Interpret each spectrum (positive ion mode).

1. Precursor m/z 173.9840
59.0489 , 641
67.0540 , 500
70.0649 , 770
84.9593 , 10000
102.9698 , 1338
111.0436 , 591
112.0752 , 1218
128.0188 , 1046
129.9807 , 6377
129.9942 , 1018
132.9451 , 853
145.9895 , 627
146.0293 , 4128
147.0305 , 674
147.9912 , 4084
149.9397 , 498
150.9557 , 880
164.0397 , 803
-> Precursor loses CO2 to 129.9942. tR 6.9 min.

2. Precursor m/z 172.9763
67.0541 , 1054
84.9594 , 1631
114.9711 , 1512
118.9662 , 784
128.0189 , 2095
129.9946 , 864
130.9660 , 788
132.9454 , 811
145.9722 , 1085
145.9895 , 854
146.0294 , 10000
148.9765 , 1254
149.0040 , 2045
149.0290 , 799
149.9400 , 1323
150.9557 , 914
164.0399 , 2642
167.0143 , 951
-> Not annotated. tR 6.9 min.

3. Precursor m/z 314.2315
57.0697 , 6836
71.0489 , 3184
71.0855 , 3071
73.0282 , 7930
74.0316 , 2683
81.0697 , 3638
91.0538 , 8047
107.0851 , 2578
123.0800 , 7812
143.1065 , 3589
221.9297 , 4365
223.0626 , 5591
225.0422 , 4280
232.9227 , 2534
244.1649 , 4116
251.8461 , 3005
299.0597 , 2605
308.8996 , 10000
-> Ion formula probably C17H32NO4+. Estimated probability 0.59. tR 6.9 min.
Peak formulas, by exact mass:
- 143.1065 = C8H15O2+
- 123.0800 = C8H11O+
- 107.0851 = C8H11+
- 91.0538 = C7H7+
- 81.0697 = C6H9+
- 73.0282 = C3H5O2+
- 71.0855 = C5H11+
- 71.0489 = C4H7O+
- 57.0697 = C4H9+

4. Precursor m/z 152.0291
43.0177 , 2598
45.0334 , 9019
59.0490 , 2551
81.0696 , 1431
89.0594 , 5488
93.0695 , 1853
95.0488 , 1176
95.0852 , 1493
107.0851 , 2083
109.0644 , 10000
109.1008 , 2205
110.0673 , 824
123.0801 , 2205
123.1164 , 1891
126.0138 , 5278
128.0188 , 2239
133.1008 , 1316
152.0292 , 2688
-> Unassigned. tR 7.0 min.

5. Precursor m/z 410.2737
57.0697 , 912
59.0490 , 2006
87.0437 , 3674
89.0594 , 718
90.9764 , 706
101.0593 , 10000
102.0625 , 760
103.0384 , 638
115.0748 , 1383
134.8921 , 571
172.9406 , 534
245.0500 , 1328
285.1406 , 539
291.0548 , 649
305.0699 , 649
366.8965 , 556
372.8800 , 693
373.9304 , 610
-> Tentative formulas, best first: C19H40NO8+, score 0.39. By mass alone: 115.0748 C6H11O2+, 103.0384 C4H7O3+, 101.0593 C5H9O2+, 89.0594 C4H9O2+, 87.0437 C4H7O2+, 59.0490 C3H7O+, 57.0697 C4H9+. tR 6.7 min.

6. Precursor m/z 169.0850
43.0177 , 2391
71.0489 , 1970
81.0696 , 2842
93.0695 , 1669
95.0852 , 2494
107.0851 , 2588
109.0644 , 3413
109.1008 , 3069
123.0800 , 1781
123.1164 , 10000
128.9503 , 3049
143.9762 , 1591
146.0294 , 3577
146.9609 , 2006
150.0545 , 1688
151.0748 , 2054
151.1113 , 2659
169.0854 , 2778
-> Likely formula C9H12O3 ([M+H]+, ion C9H13O3+). Estimated probability 0.96. tR 7.0 min.
Peak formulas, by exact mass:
- 169.0854 = C9H13O3+ precursor
- 151.0748 = C9H11O2+ (loss of H2O)
- 123.0800 = C8H11O+ (loss of CH2O2)
- 109.0644 = C7H9O+ (loss of C2H4O2)
- 107.0851 = C8H11+ (loss of CH2O3)
- 95.0852 = C7H11+ (loss of C2H2O3)
- 93.0695 = C7H9+ (loss of C2H4O3)
- 81.0696 = C6H9+ (loss of C3H4O3)
- 71.0489 = C4H7O+ (loss of C5H6O2)
- 43.0177 = C2H3O+

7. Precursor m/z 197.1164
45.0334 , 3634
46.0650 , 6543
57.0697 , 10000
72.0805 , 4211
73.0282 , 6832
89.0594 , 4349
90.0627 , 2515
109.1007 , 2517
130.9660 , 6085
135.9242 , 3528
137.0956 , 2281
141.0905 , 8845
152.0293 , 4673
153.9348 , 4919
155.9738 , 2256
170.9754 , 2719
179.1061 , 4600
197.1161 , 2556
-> Precursor loses H2O to 179.1061, C2H4O2 to 137.0956. By mass alone: 141.0905 C8H13O2+, 137.0956 C9H13O+, 109.1007 C8H13+, 89.0594 C4H9O2+, 73.0282 C3H5O2+, 72.0805 C4H10N+, 57.0697 C4H9+, 46.0650 C2H8N+, 45.0334 C2H5O+. tR 7.0 min.

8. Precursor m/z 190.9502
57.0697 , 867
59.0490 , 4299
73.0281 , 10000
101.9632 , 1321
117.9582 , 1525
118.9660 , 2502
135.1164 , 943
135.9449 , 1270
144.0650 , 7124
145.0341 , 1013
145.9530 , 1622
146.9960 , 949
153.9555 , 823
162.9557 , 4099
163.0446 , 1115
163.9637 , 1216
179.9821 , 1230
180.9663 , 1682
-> Precursor loses CO to 162.9557. tR 6.9 min.

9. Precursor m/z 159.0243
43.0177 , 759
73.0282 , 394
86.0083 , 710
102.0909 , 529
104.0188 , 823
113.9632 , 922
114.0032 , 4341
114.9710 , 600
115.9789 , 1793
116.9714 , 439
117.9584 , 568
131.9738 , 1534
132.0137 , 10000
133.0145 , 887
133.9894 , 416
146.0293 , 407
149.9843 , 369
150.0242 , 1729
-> Precursor loses HCN to 132.0137, CH3NO to 114.0032. By mass alone: 43.0177 C2H3O+. tR 6.9 min.

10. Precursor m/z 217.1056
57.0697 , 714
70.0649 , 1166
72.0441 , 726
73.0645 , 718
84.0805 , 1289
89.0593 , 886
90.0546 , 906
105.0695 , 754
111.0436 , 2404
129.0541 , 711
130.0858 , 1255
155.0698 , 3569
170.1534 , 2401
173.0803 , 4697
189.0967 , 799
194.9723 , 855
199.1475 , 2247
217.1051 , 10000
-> By mass alone: 173.0803 C8H13O4+, 155.0698 C8H11O3+, 129.0541 C6H9O3+, 111.0436 C6H7O2+, 105.0695 C8H9+, 89.0593 C4H9O2+, 84.0805 C5H10N+, 73.0645 C4H9O+, 72.0441 C3H6NO+, 70.0649 C4H8N+, 57.0697 C4H9+. tR 6.7 min.

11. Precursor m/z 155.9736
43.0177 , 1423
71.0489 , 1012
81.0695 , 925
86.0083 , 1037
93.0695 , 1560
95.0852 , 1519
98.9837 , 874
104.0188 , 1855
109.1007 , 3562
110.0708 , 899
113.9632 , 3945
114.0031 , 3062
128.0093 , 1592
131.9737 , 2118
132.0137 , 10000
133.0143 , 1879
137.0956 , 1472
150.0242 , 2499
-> Precursor loses C2H2O to 113.9632. tR 7.0 min.

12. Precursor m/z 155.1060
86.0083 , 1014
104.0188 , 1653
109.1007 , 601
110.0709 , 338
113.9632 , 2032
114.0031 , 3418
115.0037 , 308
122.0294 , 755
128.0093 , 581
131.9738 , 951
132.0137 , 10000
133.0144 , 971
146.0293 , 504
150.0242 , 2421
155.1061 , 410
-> Ion formula probably C9H15O2+. Some main peaks are unassigned, so the spectrum may be mixed. tR 6.7 min.

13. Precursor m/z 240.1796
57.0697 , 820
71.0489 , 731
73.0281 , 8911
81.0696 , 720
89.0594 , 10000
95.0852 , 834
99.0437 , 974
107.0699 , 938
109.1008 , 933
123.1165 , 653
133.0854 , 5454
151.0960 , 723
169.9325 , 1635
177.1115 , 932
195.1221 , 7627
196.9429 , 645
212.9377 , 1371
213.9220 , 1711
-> Likely formula C10H22O5 ([M+NH4]+, ion C10H26NO5+). Class: Organooxygen compounds. A better scan would help confirm this. Estimated probability 0.81. tR 7.0 min.
Peak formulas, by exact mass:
- 195.1221 = C8H19O5+ (loss of C2H7N)
- 177.1115 = C8H17O4+ (loss of C2H9NO)
- 151.0960 = C6H15O4+ (loss of C4H11NO)
- 123.1165 = C9H15+
- 109.1008 = C8H13+
- 107.0699 = C4H11O3+
- 99.0437 = C5H7O2+
- 95.0852 = C7H11+
- 89.0594 = C4H9O2+
- 81.0696 = C6H9+
- 73.0281 = C3H5O2+
- 71.0489 = C4H7O+
- 57.0697 = C4H9+
Ranked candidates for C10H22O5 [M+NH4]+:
- 3,6,9,12-Tetraoxatetradecan-1-ol, CCOCCOCCOCCOCCO, p=0.41
- other, p=0.59

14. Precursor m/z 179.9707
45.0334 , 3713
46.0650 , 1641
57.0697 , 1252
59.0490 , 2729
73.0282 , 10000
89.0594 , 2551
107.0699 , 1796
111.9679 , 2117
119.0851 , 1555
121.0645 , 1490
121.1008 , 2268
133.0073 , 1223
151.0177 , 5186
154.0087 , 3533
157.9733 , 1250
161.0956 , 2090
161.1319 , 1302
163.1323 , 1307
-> Unassigned. tR 6.9 min.

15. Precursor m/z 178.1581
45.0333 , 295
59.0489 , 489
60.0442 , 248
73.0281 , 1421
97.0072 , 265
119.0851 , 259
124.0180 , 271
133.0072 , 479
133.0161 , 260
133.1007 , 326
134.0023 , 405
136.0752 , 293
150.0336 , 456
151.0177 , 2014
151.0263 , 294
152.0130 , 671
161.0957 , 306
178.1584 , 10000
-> Likely formula C12H19N ([M+H]+, ion C12H20N+). tR 6.9 min.

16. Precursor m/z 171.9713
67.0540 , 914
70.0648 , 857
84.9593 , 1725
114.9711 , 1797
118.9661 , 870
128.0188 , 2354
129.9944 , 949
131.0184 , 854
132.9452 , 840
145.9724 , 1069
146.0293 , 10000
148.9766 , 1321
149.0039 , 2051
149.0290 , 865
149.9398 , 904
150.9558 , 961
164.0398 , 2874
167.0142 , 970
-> Unknown. tR 6.9 min.

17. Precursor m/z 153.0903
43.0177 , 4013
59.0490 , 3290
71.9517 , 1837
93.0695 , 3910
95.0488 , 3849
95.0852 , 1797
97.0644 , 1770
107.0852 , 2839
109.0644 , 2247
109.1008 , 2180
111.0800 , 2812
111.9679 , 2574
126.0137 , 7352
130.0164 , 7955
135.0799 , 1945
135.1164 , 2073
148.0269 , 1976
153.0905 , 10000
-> Likely formula C9H12O2 ([M+H]+, ion C9H13O2+). Estimated probability 0.92. tR 6.7 min.
Peak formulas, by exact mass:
- 153.0905 = C9H13O2+ precursor
- 135.0799 = C9H11O+ (loss of H2O)
- 111.0800 = C7H11O+ (loss of C2H2O)
- 109.1008 = C8H13+ (loss of CO2)
- 109.0644 = C7H9O+ (loss of C2H4O)
- 107.0852 = C8H11+ (loss of CH2O2)
- 97.0644 = C6H9O+ (loss of C3H4O)
- 95.0852 = C7H11+ (loss of C2H2O2)
- 95.0488 = C6H7O+ (loss of C3H6O)
- 93.0695 = C7H9+ (loss of C2H4O2)
- 59.0490 = C3H7O+ (loss of C6H6O)
- 43.0177 = C2H3O+

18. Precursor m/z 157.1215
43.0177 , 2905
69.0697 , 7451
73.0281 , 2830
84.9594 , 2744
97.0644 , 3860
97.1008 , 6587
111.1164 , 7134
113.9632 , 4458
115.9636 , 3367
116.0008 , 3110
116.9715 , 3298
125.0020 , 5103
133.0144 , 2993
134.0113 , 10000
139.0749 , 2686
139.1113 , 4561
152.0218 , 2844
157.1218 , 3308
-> Likely formula C9H16O2 ([M+H]+, ion C9H17O2+). tR 6.9 min.

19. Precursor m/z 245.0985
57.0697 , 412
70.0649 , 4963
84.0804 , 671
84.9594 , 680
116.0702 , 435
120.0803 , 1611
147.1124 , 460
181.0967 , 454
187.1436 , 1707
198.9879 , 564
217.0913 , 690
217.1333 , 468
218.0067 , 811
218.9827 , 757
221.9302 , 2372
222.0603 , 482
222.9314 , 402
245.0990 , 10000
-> By mass alone: 120.0803 C8H10N+, 116.0702 C5H10NO2+, 57.0697 C4H9+. tR 6.7 min.

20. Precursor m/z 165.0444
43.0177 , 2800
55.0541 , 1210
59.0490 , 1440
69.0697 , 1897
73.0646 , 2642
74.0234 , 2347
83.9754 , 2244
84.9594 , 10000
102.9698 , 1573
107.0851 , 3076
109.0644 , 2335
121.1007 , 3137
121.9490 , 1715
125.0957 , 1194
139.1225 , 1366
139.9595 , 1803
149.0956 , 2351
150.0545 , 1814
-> By mass alone: 74.0234 C2H4NO2+. tR 7.0 min.

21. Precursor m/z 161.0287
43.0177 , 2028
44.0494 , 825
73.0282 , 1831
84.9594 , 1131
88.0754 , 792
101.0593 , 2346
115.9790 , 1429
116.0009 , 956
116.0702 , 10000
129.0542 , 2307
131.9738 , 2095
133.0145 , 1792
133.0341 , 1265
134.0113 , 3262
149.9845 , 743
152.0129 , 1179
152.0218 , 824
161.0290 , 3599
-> Precursor loses CO to 133.0341. tR 6.9 min.

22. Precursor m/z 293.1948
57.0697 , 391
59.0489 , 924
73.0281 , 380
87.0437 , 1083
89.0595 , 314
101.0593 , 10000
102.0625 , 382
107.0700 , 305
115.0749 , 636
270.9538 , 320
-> Likely formula C14H28O6 ([M+H]+, ion C14H29O6+). Estimated probability 0.87. tR 6.9 min.
Peak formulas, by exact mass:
- 115.0749 = C6H11O2+
- 101.0593 = C5H9O2+
- 87.0437 = C4H7O2+
- 59.0489 = C3H7O+

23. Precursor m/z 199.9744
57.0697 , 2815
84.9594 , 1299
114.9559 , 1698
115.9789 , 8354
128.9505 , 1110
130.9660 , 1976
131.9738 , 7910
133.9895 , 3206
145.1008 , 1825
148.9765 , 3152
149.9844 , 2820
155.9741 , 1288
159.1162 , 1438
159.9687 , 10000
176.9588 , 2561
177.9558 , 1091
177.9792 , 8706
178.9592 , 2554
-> Reads as inorganic or metal-containing ion. Estimated probability 0.80. tR 6.8 min.

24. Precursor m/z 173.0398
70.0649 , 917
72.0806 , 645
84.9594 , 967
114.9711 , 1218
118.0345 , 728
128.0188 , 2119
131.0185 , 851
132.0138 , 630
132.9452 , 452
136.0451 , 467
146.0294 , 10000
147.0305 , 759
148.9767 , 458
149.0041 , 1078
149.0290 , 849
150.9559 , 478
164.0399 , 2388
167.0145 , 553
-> Precursor loses HCN to 146.0294, CH3NO to 128.0188. tR 6.8 min.

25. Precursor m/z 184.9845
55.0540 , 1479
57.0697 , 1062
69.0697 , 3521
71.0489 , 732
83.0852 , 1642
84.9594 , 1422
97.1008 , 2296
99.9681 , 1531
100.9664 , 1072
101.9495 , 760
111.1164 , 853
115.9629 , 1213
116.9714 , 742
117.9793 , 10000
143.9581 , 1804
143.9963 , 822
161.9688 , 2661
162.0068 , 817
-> Unknown. tR 6.9 min.

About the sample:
Sample origin: Archangium primigenium
Mass spectrometer: Orbitrap Fusion
Method: Orbitrap Fusion
Title: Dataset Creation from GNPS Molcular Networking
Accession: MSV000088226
